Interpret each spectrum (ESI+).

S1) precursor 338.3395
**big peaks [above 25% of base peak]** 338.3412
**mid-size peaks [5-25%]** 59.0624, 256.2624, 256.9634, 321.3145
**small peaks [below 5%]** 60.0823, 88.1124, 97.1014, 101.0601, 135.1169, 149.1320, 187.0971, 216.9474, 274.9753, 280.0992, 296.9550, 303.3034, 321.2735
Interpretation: Composition C22H44NO+; not identified further. This scan alone may not settle the call. It comes off at 246 s.

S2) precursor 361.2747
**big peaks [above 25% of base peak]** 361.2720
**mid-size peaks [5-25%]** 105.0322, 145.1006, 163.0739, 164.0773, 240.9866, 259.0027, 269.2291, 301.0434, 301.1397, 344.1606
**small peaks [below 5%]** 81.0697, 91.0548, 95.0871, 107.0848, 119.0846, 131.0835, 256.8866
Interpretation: Low-mass fragments fit 91.0548 C7H7+, 81.0697 C6H9+. Possible markers: 91.0548 (benzyl or tropylium). No formula scored well. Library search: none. It comes off at 335 s.

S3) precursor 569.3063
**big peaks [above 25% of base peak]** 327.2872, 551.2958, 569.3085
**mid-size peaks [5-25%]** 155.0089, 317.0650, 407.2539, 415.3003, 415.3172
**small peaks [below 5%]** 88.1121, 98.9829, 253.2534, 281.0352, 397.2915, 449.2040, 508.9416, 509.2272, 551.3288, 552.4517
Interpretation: Mass differences fit H2O to 551.2958, C6H10O5 to 407.2539. No formula scored well. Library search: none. It comes off at 335 s.

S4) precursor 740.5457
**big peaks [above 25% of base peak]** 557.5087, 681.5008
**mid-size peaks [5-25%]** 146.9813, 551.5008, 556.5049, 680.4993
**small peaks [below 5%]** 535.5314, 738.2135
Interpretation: Candidate ion formulas, none certain: C45H74NO7+ (score 0.18, explains 87%). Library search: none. It comes off at 347 s.

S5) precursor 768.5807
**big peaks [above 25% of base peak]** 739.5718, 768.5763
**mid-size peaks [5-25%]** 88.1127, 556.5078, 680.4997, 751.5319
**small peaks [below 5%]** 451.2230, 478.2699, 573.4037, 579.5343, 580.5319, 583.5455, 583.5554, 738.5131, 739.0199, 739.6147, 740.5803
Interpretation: Mass differences fit CO to 740.5803. Low-mass fragments fit 88.1127 C5H14N+. No formula scored well. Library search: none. It comes off at 370 s.

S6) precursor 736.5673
**big peaks [above 25% of base peak]** 736.5630 [C41H80NNaO6P+ (precursor)]
**mid-size peaks [5-25%]** 516.5145, 534.5231, 707.0282
**small peaks [below 5%]** 264.2682 [C18H34N+], 294.2763, 469.8053, 470.3108, 517.5159, 535.5302, 579.5391, 652.4391, 670.4414, 696.4656, 707.5287 [C40H77NaO6P+ (loss of CH3N)], 711.5057, 734.1713, 734.6884
Interpretation: Best ion formula, uncertain: C41H80NNaO6P+. Another ion of the same compound would help confirm this. It comes off at 374 s.

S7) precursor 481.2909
**big peaks [above 25% of base peak]** 327.2894 [C20H39O3+], 463.2805 [C23H44O7P+ (loss of H2O)], 481.2932 [C23H46O8P+ (precursor)]
**mid-size peaks [5-25%]** 155.0100 [C3H8O5P+], 253.2526 [C17H33O+]
**small peaks [below 5%]** 57.0713, 95.0887, 229.0407, 407.2626
Interpretation: Best ion formula, uncertain: C23H46O8P+. It comes off at 382 s.

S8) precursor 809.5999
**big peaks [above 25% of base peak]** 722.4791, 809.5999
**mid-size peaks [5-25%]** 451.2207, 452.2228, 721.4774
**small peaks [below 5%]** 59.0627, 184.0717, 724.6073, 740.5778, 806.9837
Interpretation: Best ion formula, uncertain: C42H86N2O10P+. Another ion of the same compound would help confirm this. It comes off at 383 s.

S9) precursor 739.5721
**big peaks [above 25% of base peak]** 680.4996 [C37H72NNaO6P+ (loss of C3H9N)], 739.5737 [C40H81N2NaO6P+ (precursor)]
**mid-size peaks [5-25%]** 556.5078
**small peaks [below 5%]** 146.9813, 737.1926
Interpretation: Likely formula C40H81N2O6P ([M+Na]+, ion C40H81N2NaO6P+). Likely class: Sphingolipids. It comes off at 389 s.

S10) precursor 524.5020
**big peaks [above 25% of base peak]** 236.2374 [C16H30N+], 506.4913 [C33H64NO2+ (loss of H2O)]
**mid-size peaks [5-25%]** 254.2491 [C16H32NO+], 488.4826 [C33H62NO+ (loss of 2 H2O)], 524.4955
**small peaks [below 5%]** 224.2311, 506.4480
Interpretation: Probably Cer 33:1;O2, C33H65NO3, as [M+H]+. It comes off at 394 s.

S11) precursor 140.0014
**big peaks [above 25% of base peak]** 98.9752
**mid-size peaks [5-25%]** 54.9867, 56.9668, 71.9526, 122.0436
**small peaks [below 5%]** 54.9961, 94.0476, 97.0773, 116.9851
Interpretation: Likely inorganic or metal-containing ion. It comes off at 396 s.

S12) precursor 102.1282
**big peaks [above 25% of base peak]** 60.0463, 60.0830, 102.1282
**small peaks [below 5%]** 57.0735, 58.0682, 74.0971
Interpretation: Best ion formula, uncertain: C6H16N+. It comes off at 398 s.

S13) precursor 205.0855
**big peaks [above 25% of base peak]** 149.0220 [C8H5O3+ (loss of C4H8)]
**mid-size peaks [5-25%]** 121.0265 [C7H5O2+ (loss of C5H8O)], 163.9672
**small peaks [below 5%]** 65.0388, 119.9758, 128.9598, 170.9683, 186.9944
Interpretation: [M+H-H2O]+ of C12H14O4; probably Monobutyl phthalate, CCCCOC(=O)c1ccccc1C(=O)O or a near isomer. Likely class: Benzene and substituted derivatives. It comes off at 398 s.
Structure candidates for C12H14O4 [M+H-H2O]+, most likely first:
  Monobutyl phthalate, CCCCOC(=O)c1ccccc1C(=O)O: 0.39
  other: 0.61

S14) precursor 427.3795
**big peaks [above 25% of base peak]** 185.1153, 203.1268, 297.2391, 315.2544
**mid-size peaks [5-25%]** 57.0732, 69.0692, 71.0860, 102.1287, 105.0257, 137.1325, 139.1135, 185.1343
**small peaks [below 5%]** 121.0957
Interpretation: Low-mass fragments fit 137.1325 C10H17+, 102.1287 C6H16N+, 71.0860 C5H11+, 69.0692 C5H9+. No formula scored well. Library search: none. It comes off at 400 s.

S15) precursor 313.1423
**big peaks [above 25% of base peak]** 91.0546 [C7H7+], 149.0223 [C8H5O3+], 205.0846 [C12H13O3+]
**mid-size peaks [5-25%]** 210.9259, 313.1417 [C19H21O4+ (precursor)]
**small peaks [below 5%]** 121.0255, 239.0676, 239.0815, 253.2101
Interpretation: [M+H]+ of C19H20O4; probably Benzyl butyl phthalate, CCCCOC(=O)c1ccccc1C(=O)OCc1ccccc1 or a near isomer. Likely class: Benzene and substituted derivatives. It comes off at 403 s.
Structure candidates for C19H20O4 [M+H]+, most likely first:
  Benzyl butyl phthalate, CCCCOC(=O)c1ccccc1C(=O)OCc1ccccc1: 0.45
  other: 0.55

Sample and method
Run type: standard
Material: lipid standards
Method: QTOF positive mode
Dataset: Metabolomics Workbench ST000685 - GNPS - Lipidomics analysis for human liver cell lines
